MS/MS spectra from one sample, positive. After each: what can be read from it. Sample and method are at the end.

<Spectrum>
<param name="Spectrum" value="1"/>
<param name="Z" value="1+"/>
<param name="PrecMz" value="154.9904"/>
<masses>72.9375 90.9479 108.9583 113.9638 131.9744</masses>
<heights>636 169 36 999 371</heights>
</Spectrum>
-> Likely inorganic or metal-containing ion. Retention 148 s.

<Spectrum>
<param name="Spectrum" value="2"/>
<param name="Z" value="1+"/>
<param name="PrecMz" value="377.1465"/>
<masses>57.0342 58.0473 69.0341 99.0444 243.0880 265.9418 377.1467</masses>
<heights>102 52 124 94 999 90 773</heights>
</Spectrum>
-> Likely Riboflavin, Cc1cc2nc3c(=O)[nH]c(=O)nc-3n(CC(O)C(O)C(O)CO)c2cc1C (C17H20N4O6, [M+H]+). Class: Pteridines and derivatives. Retention 148 s.
Possible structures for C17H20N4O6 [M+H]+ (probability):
- 89% Riboflavin, Cc1cc2nc3c(=O)[nH]c(=O)nc-3n(CC(O)C(O)C(O)CO)c2cc1C
- 11% none of these
Annotated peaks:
- 57.0342 C3H5O+
- 69.0341 C4H5O+
- 99.0444 C5H7O2+
- 243.0880 C12H11N4O2+ from *n1c2nc(=O)[nH]c(=O)c-2nc2cc(C)c(C)cc21
- 377.1467 C17H21N4O6+ precursor

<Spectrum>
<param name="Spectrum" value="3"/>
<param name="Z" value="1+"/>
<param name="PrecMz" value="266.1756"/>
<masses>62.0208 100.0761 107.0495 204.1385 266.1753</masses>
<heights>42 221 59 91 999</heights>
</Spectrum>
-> Ion C15H24NO3+, likely [M+H]+ of C15H23NO3; structure open. Retention 151 s.
Annotated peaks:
- 100.0761 C5H10NO+
- 107.0495 C7H7O+
- 204.1385 C13H18NO+ (C2H6O2 lost)
- 266.1753 C15H24NO3+ precursor

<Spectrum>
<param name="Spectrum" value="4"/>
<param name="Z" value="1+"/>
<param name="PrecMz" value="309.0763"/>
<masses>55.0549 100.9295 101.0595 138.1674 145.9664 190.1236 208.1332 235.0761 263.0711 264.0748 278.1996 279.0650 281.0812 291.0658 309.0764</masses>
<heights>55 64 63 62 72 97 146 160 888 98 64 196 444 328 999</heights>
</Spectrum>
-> Ion C18H13O5+, likely [M+H]+ of C18H12O5; structure open. Retention 154 s.
Possible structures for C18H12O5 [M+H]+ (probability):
- 6% 4,9,11-trihydroxy-2-methyl-11H-benzo[b]fluorene-5,10-dione, Cc1cc(O)c2c(c1)C(O)C1=C2C(=O)c2cccc(O)c2C1=O
- 5% Lagumycin B, Cc1cc(O)c2c(c1)COC1=C2C(=O)c2cccc(O)c2C1=O
- 89% none of these
Annotated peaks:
- 235.0761 C16H11O2+ (C2H2O3 lost)
- 263.0711 C17H11O3+ (CH2O2 lost)
- 279.0650 C17H11O4+ (CH2O lost)
- 281.0812 C17H13O4+ (CO lost)
- 291.0658 C18H11O4+ (H2O lost)
- 309.0764 C18H13O5+ precursor

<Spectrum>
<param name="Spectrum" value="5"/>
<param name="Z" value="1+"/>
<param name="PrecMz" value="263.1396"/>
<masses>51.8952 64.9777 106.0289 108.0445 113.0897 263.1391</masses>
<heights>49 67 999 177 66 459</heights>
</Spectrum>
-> Ion C14H19N2O3+, likely [M+H]+ of C14H18N2O3; structure open. Class: Pyridines and derivatives. This scan alone may not settle the call. Retention 154 s.
Possible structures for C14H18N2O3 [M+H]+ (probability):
- 18% 3-[1-(pyridine-3-carbonyl)piperidin-3-yl]propanoic acid, O=C(O)CCC1CCCN(C(=O)c2cccnc2)C1
- 5% 3-[1-(pyridine-3-carbonyl)piperidin-4-yl]propanoic acid, O=C(O)CCC1CCN(C(=O)c2cccnc2)CC1
- 77% none of these
Annotated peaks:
- 106.0289 C6H4NO+
- 108.0445 C6H6NO+
- 263.1391 C14H19N2O3+ precursor

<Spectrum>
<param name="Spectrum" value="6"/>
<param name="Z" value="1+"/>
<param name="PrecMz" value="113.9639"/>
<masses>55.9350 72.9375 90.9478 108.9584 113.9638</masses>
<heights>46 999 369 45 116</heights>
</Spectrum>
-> Likely inorganic or metal-containing ion. Retention 157 s.

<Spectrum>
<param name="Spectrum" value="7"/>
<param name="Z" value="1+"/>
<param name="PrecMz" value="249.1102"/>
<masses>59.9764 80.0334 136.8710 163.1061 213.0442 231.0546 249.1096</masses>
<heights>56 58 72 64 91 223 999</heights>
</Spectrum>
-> Ion formula probably C12H18NaO4+. Another ion of the same compound would help confirm this. Retention 159 s.

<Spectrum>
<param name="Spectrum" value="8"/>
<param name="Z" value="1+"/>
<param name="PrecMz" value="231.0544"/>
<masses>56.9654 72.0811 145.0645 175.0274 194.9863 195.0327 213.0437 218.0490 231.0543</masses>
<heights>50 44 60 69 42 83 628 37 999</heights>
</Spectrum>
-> Likely metal adduct ion. Retention 160 s.

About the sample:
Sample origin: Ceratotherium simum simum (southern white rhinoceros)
Mass spectrometer: Q Exactive
Sex: female
Method: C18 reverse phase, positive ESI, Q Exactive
Extract: methanol-water (1:1)
Health: healthy
Latitude and longitude as deposited: 32.88 N, 117.23 W
Material: feces
Setting: zoo
Data set: SD Zoo - Rhino fecal samples 2019
